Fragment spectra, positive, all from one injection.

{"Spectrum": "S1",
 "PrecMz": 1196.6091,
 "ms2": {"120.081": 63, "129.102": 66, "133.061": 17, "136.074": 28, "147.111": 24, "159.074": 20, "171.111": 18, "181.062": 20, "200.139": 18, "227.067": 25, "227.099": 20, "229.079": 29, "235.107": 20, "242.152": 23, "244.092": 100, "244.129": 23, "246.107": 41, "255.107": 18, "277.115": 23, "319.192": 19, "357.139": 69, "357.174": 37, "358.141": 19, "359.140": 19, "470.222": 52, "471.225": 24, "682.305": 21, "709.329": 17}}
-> By mass alone: 147.111 C6H15N2O2+. Formula: undetermined. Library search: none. Observed at 7.0 min.

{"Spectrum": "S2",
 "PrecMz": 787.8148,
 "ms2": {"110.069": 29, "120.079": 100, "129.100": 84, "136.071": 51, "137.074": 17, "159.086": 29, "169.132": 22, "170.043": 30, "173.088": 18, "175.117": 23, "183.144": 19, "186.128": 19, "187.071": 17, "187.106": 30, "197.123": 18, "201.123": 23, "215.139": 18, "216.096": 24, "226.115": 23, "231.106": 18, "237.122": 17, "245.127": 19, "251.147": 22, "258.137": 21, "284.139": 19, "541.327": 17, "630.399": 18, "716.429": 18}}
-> Formula: undetermined. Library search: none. Observed at 7.0 min.

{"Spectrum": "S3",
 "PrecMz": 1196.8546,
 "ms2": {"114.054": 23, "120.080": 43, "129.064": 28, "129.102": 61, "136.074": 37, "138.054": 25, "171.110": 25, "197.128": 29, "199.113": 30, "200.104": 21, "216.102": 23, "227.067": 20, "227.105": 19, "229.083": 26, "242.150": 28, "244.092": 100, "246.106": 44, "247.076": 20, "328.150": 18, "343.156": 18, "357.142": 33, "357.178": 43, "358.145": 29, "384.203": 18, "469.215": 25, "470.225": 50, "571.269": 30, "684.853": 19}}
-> By mass alone: 114.054 C5H8NO2+. Formula: undetermined. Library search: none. Observed at 7.1 min.

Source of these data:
Source: Homo sapiens
MS platform: maXis
Method: aqueous extract, maXis
Material: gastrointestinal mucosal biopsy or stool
Study: Human dataset
